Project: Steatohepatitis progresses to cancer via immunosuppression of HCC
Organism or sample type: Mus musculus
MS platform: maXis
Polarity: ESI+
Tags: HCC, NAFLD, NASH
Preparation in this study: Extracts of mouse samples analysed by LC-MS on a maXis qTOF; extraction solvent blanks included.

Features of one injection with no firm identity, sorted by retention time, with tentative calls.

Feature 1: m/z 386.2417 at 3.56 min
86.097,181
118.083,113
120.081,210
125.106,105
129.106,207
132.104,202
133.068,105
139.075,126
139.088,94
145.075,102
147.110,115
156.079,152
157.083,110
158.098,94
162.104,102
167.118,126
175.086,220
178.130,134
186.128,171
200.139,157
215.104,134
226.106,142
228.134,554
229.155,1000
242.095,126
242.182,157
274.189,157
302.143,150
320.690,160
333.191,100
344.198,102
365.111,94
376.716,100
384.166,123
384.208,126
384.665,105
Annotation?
By mass alone: 167.118 C9H15N2O+, 145.075 C9H9N2+, 120.081 C8H10N+, 86.097 C5H12N+.

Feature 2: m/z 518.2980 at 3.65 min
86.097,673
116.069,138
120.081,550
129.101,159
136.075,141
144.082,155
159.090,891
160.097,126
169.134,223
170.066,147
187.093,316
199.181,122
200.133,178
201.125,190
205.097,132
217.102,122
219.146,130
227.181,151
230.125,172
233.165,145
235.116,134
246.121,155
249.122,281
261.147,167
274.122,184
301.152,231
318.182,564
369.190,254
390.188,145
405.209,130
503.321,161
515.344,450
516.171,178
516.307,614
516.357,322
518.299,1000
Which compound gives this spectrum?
By mass alone: 160.097 C7H14NO3+, 120.081 C8H10N+, 86.097 C5H12N+.

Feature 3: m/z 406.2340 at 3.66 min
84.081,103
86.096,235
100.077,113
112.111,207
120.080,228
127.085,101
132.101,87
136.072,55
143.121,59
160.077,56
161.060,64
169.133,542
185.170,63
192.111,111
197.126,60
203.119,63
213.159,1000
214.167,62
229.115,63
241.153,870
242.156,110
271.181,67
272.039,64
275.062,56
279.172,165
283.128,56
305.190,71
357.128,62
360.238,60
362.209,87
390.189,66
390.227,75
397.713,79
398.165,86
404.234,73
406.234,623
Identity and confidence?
Tentative composition C21H32N3O5+.
Assigned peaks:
84.081 = C5H10N+
86.096 = C5H12N+
100.077 = C5H10NO+
112.111 = C7H14N+
120.080 = C8H10N+
132.101 = C6H14NO2+
160.077 = C10H10NO+
161.060 = C10H9O2+
169.133 = C9H17N2O+
203.119 = C12H15N2O+
213.159 = C11H21N2O2+
241.153 = C12H21N2O3+
271.181 = C17H23N2O+
283.128 = C13H19N2O5+
406.234 = C21H32N3O5+ (precursor)

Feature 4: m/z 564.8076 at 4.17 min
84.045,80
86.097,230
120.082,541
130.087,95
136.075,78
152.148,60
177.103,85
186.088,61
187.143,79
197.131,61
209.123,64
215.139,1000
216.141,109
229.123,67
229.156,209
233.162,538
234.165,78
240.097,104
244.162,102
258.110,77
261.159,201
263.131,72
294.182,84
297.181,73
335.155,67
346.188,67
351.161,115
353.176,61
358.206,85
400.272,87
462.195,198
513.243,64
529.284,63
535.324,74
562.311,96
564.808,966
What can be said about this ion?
By mass alone: 130.087 C6H12NO2+, 86.097 C5H12N+, 84.045 C4H6NO+.

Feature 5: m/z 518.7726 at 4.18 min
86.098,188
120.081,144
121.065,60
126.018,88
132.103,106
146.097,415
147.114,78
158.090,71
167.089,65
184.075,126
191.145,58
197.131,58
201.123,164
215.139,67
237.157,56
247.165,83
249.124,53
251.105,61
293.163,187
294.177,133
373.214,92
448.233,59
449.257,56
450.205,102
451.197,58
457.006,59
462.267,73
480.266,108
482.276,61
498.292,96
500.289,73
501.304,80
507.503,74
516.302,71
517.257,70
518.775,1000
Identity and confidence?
By mass alone: 146.097 C10H12N+, 126.018 C5H4NO3+, 121.065 C8H9O+, 120.081 C8H10N+.

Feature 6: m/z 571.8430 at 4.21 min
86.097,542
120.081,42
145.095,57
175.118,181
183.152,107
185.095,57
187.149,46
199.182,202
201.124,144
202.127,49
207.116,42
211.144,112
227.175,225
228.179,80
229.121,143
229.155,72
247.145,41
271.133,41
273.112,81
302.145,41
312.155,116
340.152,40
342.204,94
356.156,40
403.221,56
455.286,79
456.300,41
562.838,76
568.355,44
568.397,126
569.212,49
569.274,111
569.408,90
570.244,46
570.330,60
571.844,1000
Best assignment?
By mass alone: 120.081 C8H10N+, 86.097 C5H12N+.

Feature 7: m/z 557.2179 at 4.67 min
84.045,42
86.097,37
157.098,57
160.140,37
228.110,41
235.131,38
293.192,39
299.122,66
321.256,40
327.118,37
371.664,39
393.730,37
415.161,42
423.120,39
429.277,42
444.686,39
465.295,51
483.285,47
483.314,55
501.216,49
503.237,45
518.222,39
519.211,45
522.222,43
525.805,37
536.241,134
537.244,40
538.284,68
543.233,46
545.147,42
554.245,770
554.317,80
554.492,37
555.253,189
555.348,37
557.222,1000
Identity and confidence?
Tentative composition C24H38NaO13+. Another ion of the same compound would help confirm this.

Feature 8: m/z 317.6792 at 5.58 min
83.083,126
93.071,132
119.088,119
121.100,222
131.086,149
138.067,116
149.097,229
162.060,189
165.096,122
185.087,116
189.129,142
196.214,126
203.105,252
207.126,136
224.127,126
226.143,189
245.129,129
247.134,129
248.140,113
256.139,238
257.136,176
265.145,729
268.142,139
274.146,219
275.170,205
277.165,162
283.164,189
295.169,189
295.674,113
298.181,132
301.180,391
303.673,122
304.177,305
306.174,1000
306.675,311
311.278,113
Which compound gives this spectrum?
Unassigned.

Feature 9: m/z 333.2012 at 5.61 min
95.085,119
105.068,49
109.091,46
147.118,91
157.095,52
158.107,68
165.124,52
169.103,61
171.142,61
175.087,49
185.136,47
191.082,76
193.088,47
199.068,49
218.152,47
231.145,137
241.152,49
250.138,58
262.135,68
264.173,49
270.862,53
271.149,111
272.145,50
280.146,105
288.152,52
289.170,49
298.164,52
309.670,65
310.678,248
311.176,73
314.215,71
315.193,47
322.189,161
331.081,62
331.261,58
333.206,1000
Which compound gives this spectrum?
Neutral losses: H2O + NH3 to 298.164. By mass alone: 95.085 C7H11+.

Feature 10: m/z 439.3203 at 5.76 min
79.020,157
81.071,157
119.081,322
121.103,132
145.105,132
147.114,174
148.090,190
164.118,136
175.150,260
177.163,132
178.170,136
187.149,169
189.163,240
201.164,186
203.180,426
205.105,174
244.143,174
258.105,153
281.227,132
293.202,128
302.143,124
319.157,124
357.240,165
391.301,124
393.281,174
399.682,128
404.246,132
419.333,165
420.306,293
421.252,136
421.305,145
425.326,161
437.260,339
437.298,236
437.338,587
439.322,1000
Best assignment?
Tentative composition C29H43O3+.

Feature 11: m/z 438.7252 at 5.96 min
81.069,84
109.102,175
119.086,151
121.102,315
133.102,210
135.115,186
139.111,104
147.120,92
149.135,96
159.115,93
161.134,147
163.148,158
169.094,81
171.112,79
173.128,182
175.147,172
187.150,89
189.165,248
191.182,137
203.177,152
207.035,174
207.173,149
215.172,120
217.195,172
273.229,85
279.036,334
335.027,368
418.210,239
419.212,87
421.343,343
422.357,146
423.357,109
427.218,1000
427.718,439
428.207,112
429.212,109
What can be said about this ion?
By mass alone: 163.148 C12H19+, 133.102 C10H13+, 121.102 C9H13+, 119.086 C9H11+, 109.102 C8H13+.

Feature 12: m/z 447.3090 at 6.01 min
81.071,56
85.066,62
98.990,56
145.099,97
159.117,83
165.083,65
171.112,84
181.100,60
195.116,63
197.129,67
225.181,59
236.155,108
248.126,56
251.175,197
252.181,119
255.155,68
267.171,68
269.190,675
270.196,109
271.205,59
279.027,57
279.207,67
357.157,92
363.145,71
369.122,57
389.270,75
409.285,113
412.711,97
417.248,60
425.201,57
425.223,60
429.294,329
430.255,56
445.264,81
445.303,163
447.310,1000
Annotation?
Tentative composition C27H43O5+.

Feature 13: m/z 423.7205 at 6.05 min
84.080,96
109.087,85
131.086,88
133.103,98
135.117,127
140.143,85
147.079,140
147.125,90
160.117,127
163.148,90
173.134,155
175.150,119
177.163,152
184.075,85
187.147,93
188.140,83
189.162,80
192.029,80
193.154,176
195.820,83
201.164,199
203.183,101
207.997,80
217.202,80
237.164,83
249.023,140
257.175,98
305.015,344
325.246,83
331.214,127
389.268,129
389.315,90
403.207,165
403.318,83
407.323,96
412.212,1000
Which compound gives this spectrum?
By mass alone: 163.148 C12H19+, 147.125 C5H15N4O+, 140.143 C9H18N+, 135.117 C10H15+, 131.086 C10H11+, 84.080 C5H10N+.

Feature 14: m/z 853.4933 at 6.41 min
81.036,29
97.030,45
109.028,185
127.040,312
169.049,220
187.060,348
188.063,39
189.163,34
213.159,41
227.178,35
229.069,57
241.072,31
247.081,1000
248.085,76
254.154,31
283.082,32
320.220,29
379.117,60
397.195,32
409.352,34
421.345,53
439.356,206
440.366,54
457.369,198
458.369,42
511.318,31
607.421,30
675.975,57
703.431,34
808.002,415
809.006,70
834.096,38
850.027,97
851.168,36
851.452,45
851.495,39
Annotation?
Ion C45H73O15+, likely [M+H]+ of C45H72O15; structure open. A better scan would help confirm this.
Assigned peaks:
109.028 = C6H5O2+
127.040 = C6H7O3+
169.049 = C8H9O4+
187.060 = C8H11O5+
229.069 = C10H13O6+
247.081 = C10H15O7+
379.117 = C22H19O6+
421.345 = C30H45O+
439.356 = C30H47O2+
457.369 = C30H49O3+

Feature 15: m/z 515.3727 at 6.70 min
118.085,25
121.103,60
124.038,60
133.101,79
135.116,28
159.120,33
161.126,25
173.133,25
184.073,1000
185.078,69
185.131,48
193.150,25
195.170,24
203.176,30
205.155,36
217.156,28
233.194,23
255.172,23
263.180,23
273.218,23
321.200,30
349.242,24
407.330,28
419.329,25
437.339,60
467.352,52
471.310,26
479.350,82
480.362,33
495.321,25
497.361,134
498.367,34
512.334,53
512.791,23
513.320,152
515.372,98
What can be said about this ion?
Neutral losses: H2O to 497.361. By mass alone: 133.101 C10H13+.

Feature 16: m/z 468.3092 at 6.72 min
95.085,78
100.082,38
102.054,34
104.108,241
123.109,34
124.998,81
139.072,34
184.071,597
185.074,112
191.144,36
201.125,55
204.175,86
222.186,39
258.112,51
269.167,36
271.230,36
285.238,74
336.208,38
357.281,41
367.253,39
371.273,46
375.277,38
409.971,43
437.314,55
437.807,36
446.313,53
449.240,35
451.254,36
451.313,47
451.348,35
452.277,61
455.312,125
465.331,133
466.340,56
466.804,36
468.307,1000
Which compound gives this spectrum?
Ion formula C22H47NO7P+; adduct and structure open. A better scan would help confirm this.
